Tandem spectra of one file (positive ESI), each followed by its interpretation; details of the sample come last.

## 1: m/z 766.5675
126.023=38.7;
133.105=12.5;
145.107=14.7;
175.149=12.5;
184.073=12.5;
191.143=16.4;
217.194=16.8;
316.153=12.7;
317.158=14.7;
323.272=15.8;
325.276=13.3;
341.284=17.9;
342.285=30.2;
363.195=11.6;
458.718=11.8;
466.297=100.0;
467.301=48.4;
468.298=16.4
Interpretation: Ion formula probably C44H81NO7P+. This scan alone may not settle the call. Eluted at 12.3 min.
Annotated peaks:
175.149 C13H19+
184.073 C5H15NO4P+
191.143 C13H19O+
217.194 C16H25+
341.284 C24H37O+
466.297 C22H45NO7P+

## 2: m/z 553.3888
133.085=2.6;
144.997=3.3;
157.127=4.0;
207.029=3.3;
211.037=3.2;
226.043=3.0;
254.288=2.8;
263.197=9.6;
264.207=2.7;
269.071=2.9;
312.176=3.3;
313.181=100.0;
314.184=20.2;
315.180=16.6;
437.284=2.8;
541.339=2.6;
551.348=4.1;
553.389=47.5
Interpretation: Ion formula probably C30H58NaO5S+. Eluted at 12.7 min.
Structure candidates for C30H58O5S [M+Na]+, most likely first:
Didodecyl 3,3'-sulphinylbispropionate, CCCCCCCCCCCCOC(=O)CC[S+]([O-])CCC(=O)OCCCCCCCCCCCC, p=26%
none of these, p=74%
Annotated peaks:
263.197 C15H28NaO2+
553.389 C30H58NaO5S+ precursor

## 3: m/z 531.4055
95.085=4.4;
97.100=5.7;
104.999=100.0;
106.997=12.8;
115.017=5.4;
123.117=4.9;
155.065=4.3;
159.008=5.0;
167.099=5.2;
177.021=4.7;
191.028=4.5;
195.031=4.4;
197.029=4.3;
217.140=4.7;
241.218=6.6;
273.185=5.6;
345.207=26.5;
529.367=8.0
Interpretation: Likely CCCCCCCCCCCCOC(=O)CCSCCC(=O)OCCCCCCC(O)CCCCC or a close isomer (C30H58O5S, [M+H]+). Eluted at 12.7 min.
Structure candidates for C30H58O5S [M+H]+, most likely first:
Didodecyl 3,3'-sulphinylbispropionate, CCCCCCCCCCCCOC(=O)CC[S+]([O-])CCC(=O)OCCCCCCCCCCCC, p=30%
CCCCCCCCCCCCOC(=O)CCSCCC(=O)OCCCCCCC(O)CCCCC, p=18%
CCCCCCCCCCCCOC(=O)CCSCC(O)C(=O)OCCCCCCCCCCCC, p=13%
CCCCCCCCCCCCOC(=O)CCSCCC(OCCCCCCCCCCCC)=[O+][O-], p=7%
none of these, p=32%
Annotated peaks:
95.085 C7H11+
97.100 C7H13+
104.999 C3H5O2S+
106.997 C2H3O5+
123.117 C9H15+
177.021 C6H9O4S+
195.031 C6H11O5S+
241.218 C15H29O2+
345.207 C18H33O4S+

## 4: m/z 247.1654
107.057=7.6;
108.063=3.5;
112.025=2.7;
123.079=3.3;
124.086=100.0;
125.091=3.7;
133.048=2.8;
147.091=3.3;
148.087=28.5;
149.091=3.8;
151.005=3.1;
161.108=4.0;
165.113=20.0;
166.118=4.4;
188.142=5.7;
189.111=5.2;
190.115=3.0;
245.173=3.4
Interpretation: Ion formula probably C12H19N6+. Eluted at 12.7 min.
Annotated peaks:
124.086 C6H10N3+
148.087 C8H10N3+ (loss of C4H9N3)
165.113 C8H13N4+ (loss of C4H6N2)

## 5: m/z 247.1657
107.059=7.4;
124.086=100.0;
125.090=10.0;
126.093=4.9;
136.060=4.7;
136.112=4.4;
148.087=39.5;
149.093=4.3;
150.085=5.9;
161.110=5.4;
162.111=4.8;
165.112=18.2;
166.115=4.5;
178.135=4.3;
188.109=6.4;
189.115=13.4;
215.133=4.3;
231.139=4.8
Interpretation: Ion formula probably C12H19N6+. Eluted at 13.3 min.
Annotated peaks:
107.059 C6H7N2+
124.086 C6H10N3+
136.060 C5H6N5+
136.112 C9H14N+
148.087 C8H10N3+ (loss of C4H9N3)
165.112 C8H13N4+ (loss of C4H6N2)
178.135 C10H16N3+ (loss of C2H3N3)

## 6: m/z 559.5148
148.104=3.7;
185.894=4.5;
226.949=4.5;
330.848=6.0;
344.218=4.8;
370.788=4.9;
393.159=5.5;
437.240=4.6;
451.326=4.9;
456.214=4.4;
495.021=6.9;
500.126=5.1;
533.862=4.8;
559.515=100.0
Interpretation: The ion is C34H68N2NaO2+. Another ion of the same compound would help confirm this. Eluted at 13.5 min.

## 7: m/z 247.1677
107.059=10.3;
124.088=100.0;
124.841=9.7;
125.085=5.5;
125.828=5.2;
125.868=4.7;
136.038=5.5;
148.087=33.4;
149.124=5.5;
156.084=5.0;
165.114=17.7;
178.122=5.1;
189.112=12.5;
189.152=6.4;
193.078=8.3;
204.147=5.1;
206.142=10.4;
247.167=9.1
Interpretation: Ion formula probably C12H19N6+. Eluted at 13.8 min.
Annotated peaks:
107.059 C6H7N2+
124.088 C6H10N3+
148.087 C8H10N3+ (loss of C4H9N3)
165.114 C8H13N4+ (loss of C4H6N2)
189.112 C10H13N4+ (loss of C2H6N2)
247.167 C12H19N6+ precursor

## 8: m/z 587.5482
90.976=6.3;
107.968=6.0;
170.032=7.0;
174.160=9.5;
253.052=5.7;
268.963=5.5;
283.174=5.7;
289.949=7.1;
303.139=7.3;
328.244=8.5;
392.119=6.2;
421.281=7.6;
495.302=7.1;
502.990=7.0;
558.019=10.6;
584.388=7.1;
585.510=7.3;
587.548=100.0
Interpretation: Ion formula probably C36H72N2NaO2+. Another ion of the same compound would help confirm this. Eluted at 14.0 min.

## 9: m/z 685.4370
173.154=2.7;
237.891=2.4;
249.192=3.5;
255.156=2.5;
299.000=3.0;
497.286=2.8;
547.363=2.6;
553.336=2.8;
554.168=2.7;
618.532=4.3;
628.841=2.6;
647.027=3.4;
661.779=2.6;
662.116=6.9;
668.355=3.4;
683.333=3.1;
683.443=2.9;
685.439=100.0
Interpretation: Ion formula probably C42H63NaO4P+. Another ion of the same compound would help confirm this. Eluted at 14.1 min.

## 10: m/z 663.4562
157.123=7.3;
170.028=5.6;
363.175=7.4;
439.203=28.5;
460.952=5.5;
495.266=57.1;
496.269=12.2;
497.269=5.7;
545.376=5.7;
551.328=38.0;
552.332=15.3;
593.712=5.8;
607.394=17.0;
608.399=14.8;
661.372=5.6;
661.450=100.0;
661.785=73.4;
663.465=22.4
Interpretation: Ion formula probably C42H64O4P+. Eluted at 14.1 min.

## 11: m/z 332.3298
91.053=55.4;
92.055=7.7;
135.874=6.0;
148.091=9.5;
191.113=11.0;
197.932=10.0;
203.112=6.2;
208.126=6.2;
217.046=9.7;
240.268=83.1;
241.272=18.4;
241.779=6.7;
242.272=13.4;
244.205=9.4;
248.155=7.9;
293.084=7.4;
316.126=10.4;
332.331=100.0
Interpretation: Likely Benzyl-dimethyl-tetradecylammonium, CCCCCCCCCCCCCC[N+](C)(C)Cc1ccccc1 or a close isomer (C23H42N, [M]+). This scan alone may not settle the call. Eluted at 14.4 min.
Structure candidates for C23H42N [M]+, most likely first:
Benzyl-dimethyl-tetradecylammonium, CCCCCCCCCCCCCC[N+](C)(C)Cc1ccccc1, p=87%
none of these, p=13%
Annotated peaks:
91.053 C7H7+
240.268 C16H34N+ (loss of C7H8)
332.331 C23H42N+ precursor

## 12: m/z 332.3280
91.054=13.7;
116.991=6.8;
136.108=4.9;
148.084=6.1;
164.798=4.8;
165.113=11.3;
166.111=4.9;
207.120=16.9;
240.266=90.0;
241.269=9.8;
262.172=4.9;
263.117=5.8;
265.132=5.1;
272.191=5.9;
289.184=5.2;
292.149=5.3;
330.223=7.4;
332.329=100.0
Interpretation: Tentatively Benzyl-dimethyl-tetradecylammonium, CCCCCCCCCCCCCC[N+](C)(C)Cc1ccccc1 or a related isomer (C23H42N, [M]+). Eluted at 14.9 min.
Structure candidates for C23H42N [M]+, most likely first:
Benzyl-dimethyl-tetradecylammonium, CCCCCCCCCCCCCC[N+](C)(C)Cc1ccccc1, p=34%
none of these, p=66%
Annotated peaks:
91.054 C7H7+
240.266 C16H34N+ (loss of C7H8)
332.329 C23H42N+ precursor

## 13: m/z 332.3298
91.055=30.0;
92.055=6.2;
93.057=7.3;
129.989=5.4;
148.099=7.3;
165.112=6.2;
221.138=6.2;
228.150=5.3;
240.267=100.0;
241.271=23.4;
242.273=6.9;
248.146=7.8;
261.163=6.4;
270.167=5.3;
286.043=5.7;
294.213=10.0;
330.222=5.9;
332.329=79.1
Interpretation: Likely Benzyl-dimethyl-tetradecylammonium, CCCCCCCCCCCCCC[N+](C)(C)Cc1ccccc1 or a close isomer (C23H42N, [M]+). Class: Benzene and substituted derivatives. This scan alone may not settle the call. Eluted at 15.4 min.
Structure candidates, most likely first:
Benzyl-dimethyl-tetradecylammonium, CCCCCCCCCCCCCC[N+](C)(C)Cc1ccccc1 as [M]+, p=27%
N-benzylhexadecan-1-amine, CCCCCCCCCCCCCCCCNCc1ccccc1 as [M+H]+, p=3%
none of these, p=70%
Annotated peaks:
91.055 C7H7+
240.267 C16H34N+ (loss of C7H8)
332.329 C23H42N+ precursor

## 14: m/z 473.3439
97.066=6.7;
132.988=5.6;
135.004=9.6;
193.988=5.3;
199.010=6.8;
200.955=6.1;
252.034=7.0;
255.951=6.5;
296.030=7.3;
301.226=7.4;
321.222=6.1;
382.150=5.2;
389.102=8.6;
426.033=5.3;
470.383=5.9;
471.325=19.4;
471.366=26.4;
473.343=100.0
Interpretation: Small ions: 97.066 C6H9O+. No confident formula. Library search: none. Eluted at 15.9 min.

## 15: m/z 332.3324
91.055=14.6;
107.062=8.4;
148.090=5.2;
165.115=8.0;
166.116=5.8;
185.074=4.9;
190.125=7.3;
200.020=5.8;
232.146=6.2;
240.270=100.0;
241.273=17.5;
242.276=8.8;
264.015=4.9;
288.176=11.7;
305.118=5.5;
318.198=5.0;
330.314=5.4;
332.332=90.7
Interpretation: Tentatively Benzyl-dimethyl-tetradecylammonium, CCCCCCCCCCCCCC[N+](C)(C)Cc1ccccc1 or a related isomer (C23H42N, [M]+). This scan alone may not settle the call. Eluted at 16.0 min.
Structure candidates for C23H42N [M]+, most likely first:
Benzyl-dimethyl-tetradecylammonium, CCCCCCCCCCCCCC[N+](C)(C)Cc1ccccc1, p=66%
none of these, p=34%
Annotated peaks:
91.055 C7H7+
240.270 C16H34N+ (loss of C7H8)
332.332 C23H42N+ precursor

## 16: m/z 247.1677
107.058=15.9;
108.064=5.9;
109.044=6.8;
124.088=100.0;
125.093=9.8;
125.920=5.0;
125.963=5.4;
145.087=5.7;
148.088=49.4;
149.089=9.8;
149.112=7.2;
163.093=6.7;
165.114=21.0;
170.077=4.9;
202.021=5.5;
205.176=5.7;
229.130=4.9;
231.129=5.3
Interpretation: Ion formula probably C16H23O2+. This scan alone may not settle the call. Eluted at 16.3 min.

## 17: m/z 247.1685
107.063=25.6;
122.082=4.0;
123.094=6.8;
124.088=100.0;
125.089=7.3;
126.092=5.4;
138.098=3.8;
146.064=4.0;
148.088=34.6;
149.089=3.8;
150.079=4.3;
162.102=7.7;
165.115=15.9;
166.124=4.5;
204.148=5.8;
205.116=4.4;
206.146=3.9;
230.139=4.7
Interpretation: Ion formula probably C16H23O2+. Eluted at 16.3 min.

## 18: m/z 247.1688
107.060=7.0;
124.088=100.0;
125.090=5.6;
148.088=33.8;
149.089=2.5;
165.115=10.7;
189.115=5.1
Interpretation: Ion formula probably C12H19N6+. Eluted at 16.4 min.
Annotated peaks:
107.060 C6H7N2+
124.088 C6H10N3+
148.088 C8H10N3+ (loss of C4H9N3)
165.115 C8H13N4+ (loss of C4H6N2)
189.115 C10H13N4+ (loss of C2H6N2)

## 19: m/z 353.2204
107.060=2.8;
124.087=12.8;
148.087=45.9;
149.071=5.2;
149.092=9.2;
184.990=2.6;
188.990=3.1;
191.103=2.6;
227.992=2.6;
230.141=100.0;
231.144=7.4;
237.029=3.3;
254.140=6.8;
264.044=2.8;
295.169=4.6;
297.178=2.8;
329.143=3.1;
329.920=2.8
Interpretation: Candidate ion formulas, none certain: C17H29N4O4+ 0.18. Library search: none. Eluted at 16.5 min.

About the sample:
Sample origin: Homo sapiens
Acquired on: maXis
Preparation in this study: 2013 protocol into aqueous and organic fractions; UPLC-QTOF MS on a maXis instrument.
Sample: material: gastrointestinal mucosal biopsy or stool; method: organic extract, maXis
Project: Human dataset
Keywords: Human, Gastrointestinal tract
Repository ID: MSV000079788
